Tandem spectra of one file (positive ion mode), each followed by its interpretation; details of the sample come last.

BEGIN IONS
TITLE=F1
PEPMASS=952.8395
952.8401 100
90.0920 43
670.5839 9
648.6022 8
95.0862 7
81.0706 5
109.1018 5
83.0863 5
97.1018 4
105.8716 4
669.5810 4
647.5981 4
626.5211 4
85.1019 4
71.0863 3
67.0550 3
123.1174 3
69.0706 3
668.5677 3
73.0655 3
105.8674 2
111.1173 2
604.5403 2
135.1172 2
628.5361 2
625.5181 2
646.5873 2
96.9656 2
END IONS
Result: Ion formula probably C60H112NaO6+. What was isolated is the M+1 isotope of that ion. RT = 24.2 min Collision energy 27.5.

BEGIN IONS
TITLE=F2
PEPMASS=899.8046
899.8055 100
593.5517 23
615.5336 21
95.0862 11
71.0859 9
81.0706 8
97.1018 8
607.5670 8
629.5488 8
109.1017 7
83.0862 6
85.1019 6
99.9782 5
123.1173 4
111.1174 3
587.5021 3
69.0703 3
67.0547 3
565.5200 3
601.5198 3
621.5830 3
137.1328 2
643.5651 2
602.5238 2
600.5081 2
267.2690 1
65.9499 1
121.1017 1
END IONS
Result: Small ions: 137.1328 C10H17+, 111.1174 C8H15+, 109.1017 C8H13+, 97.1018 C7H13+, 95.0862 C7H11+, 85.1019 C6H13+, 83.0862 C6H11+, 81.0706 C6H9+, 71.0859 C5H11+, 69.0703 C5H9+, 67.0547 C5H7+. RT = 24.2 min Collision energy 27.5.

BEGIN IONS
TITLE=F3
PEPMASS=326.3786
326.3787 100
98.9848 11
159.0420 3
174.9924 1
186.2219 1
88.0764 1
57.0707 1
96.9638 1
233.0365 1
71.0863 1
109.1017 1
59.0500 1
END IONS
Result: Ion formula probably C22H48N+. RT = 24.1 min Collision energy 27.5.

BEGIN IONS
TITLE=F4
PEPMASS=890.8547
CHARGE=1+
71.0863 100 C5H11+
85.1019 78 C6H13+
591.5728 44 C39H75O3+
603.5359 19
83.0862 15 C6H11+
97.1018 15 C7H13+
99.1174 14 C7H15+
95.0861 14 C7H11+
69.0707 11 C5H9+
81.0706 10 C6H9+
109.1017 9 C8H13+
265.2531 8 C18H33O+
113.1330 8 C8H17+
99.0810 7 C6H11O+
111.1173 7 C8H15+
67.0550 6 C5H7+
121.1016 6
135.1172 6
127.1485 5 C9H19+
123.1173 5
247.2424 4
141.1640 3
149.1328 3
619.6035 3
155.1798 2
323.2949 2
169.1953 2
605.5477 2
END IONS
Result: Ion formula probably C57H112NO5+. RT = 24.1 min Collision energy 27.5.

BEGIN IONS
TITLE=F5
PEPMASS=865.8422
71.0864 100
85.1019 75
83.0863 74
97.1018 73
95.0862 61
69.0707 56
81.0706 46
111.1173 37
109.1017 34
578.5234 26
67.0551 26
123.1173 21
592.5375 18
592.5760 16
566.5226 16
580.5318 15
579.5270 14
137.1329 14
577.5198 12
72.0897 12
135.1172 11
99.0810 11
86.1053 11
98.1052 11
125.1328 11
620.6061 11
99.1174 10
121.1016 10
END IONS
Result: Ion formula probably C55H110NO5+. RT = 24.1 min Collision energy 27.5.

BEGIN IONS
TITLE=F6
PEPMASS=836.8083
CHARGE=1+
551.5048 100 C35H67O4+
71.0864 78 C5H11+
95.0862 77 C7H11+
579.5360 68 C37H71O4+
85.1019 56 C6H13+
109.1017 53 C8H13+
81.0707 48 C6H9+
83.0863 45 C6H11+
97.1018 36 C7H13+
123.1172 28
69.0707 24 C5H9+
268.3004 21 C18H38N+
67.0551 20 C5H7+
111.1173 18 C8H15+
239.2373 17 C16H31O+
563.5046 16
137.1328 15 C10H17+
537.4897 14 C34H65O4+
240.2691 14 C16H34N+
523.4731 13 C33H63O4+
577.5203 9
151.1485 7 C11H19+
125.1329 6 C9H17+
99.1174 6 C7H15+
299.2946 6
221.2270 5 C16H29+
135.1172 5
165.1641 5 C12H21+
END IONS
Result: Ion formula probably C53H106NO5+. Confidence 0.80. RT = 24.1 min Collision energy 27.5.

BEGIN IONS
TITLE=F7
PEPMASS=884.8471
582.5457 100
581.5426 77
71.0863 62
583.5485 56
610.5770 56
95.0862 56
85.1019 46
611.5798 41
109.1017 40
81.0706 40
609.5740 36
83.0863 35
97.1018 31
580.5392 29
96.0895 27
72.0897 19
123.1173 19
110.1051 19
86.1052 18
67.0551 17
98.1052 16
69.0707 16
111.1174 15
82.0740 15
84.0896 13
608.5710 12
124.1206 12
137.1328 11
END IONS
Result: Small ions: 137.1328 C10H17+, 111.1174 C8H15+, 109.1017 C8H13+, 97.1018 C7H13+, 95.0862 C7H11+, 85.1019 C6H13+, 83.0863 C6H11+, 81.0706 C6H9+, 71.0863 C5H11+, 69.0707 C5H9+, 67.0551 C5H7+. RT = 24.1 min Collision energy 27.5.

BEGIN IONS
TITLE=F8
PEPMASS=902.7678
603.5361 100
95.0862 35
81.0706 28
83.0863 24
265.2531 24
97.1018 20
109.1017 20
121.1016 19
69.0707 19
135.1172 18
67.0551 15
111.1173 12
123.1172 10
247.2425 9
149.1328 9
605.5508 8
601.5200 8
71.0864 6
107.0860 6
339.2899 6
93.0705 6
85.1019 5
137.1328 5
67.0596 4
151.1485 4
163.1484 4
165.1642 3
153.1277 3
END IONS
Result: Small ions: 149.1328 C11H17+, 111.1173 C8H15+, 109.1017 C8H13+, 107.0860 C8H11+, 97.1018 C7H13+, 95.0862 C7H11+, 93.0705 C7H9+, 83.0863 C6H11+, 81.0706 C6H9+, 71.0864 C5H11+, 69.0707 C5H9+, 67.0551 C5H7+. The spectrum may be mixed. RT = 24.1 min Collision energy 27.5.

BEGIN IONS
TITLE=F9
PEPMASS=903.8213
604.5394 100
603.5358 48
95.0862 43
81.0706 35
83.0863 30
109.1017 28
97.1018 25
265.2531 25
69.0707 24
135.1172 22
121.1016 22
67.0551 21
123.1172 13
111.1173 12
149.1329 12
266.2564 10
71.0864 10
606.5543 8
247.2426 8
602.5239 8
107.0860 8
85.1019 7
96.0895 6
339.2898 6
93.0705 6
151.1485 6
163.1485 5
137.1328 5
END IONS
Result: Composition C57H108NO6+; not identified further. Class: Glycerolipids. What was isolated is the M+1 isotope of that ion. Confidence 0.98. RT = 24.2 min Collision energy 27.5.

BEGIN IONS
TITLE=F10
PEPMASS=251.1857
98.9848 100
59.0501 100 C3H7O+
89.0604 57 C4H9O2+
101.0967 44 C6H13O+
159.0420 29
153.0702 24
117.0915 17 C6H13O2+
133.0863 14 C6H13O3+
233.0367 14
57.0708 13 C4H9+
95.0498 13 C6H7O+
83.0862 12 C6H11+
149.1177 11 C7H17O3+
95.0861 9 C7H11+
121.1017 9
233.1903 9
96.9652 8
137.0963 8 C9H13O+
81.0707 7 C6H9+
107.0710 7 C4H11O3+
57.0344 6 C3H5O+
69.0707 6 C5H9+
107.0862 6 C8H11+
53.0395 5 C4H5+
135.0806 5 C9H11O+
119.1072 5 C6H15O2+
121.1228 5
93.0706 5 C7H9+
END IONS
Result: Ion C12H27O5+, likely [M+H]+ of C12H26O5; structure open. Confidence 0.96. The spectrum may be mixed. RT = 24.2 min Collision energy 27.5.

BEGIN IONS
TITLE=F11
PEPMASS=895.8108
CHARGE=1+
895.8104 100 C57H108NaO5+ precursor
71.0864 12 C5H11+
85.1019 9 C6H13+
594.5546 7
95.0861 6 C7H11+
97.1018 5 C7H13+
81.0706 5 C6H9+
83.0863 5 C6H11+
109.1016 4 C8H13+
593.5510 4 C36H74NaO4+
591.5724 3
622.5859 3
613.5544 3 C39H74NaO3+
69.0707 3 C5H9+
608.5706 2
123.1172 2
580.5391 2
111.1173 2 C8H15+
67.0551 2 C5H7+
99.1174 2 C7H15+
621.5830 1
137.1328 1 C10H17+
579.5353 1 C35H72NaO4+
607.5668 1 C37H76NaO4+
96.0895 1
113.1329 1 C8H17+
96.9626 1
566.5226 1
END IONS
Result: Ion formula probably C57H108NaO5+. RT = 24.0 min Collision energy 27.5.

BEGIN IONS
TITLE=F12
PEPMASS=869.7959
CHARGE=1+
869.7953 100 C55H106NaO5+ precursor
71.0864 7 C5H11+
85.1019 6 C6H13+
565.5573 2 C37H73O3+
591.5722 2
613.5540 1 C39H74NaO3+
587.5385 1 C37H72NaO3+
97.1018 1 C7H13+
99.1174 1 C7H15+
83.0863 1 C6H11+
69.0707 1 C5H9+
96.9651 1
95.0862 1 C7H11+
81.0707 1 C6H9+
99.0811 1 C6H11O+
109.1018 1 C8H13+
END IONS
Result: Ion formula probably C55H106NaO5+. RT = 24.2 min Collision energy 27.5.

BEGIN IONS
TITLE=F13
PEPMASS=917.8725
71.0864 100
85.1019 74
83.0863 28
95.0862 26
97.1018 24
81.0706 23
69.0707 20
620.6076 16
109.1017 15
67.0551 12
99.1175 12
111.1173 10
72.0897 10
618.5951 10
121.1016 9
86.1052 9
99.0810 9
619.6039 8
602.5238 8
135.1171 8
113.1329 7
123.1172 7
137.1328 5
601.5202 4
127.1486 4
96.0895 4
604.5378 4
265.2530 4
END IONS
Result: Ion formula probably C59H114NO5+. RT = 24.2 min Collision energy 27.5.

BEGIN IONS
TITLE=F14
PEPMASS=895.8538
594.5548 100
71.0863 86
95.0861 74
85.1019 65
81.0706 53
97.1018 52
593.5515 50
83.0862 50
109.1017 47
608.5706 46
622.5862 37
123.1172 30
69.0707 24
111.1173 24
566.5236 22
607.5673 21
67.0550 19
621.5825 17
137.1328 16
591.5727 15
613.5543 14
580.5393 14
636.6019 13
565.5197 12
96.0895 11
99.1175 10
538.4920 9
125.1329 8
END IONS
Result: Composition C56H112NO6+; not identified further. Class: Glycerolipids. What was isolated is the M+1 isotope of that ion. Confidence 0.96. The spectrum may be mixed. RT = 24.1 min Collision energy 27.5.

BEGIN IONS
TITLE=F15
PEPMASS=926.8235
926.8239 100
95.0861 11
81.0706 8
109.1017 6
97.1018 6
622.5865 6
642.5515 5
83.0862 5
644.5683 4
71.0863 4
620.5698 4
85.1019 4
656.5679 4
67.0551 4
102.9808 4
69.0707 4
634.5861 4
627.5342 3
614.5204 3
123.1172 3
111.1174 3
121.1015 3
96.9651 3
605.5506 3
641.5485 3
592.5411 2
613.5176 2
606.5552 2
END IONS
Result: Small ions: 111.1174 C8H15+, 109.1017 C8H13+, 97.1018 C7H13+, 95.0861 C7H11+, 85.1019 C6H13+, 83.0862 C6H11+, 81.0706 C6H9+, 71.0863 C5H11+, 69.0707 C5H9+, 67.0551 C5H7+. RT = 24.1 min Collision energy 27.5.

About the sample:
Sample origin: Homo sapiens
Mass spectrometer: Thermo Q Exactive Orbitrap
Extract: hexane phase (neutral lipids)
Clinical group: healthy
Material: adipose tissue
This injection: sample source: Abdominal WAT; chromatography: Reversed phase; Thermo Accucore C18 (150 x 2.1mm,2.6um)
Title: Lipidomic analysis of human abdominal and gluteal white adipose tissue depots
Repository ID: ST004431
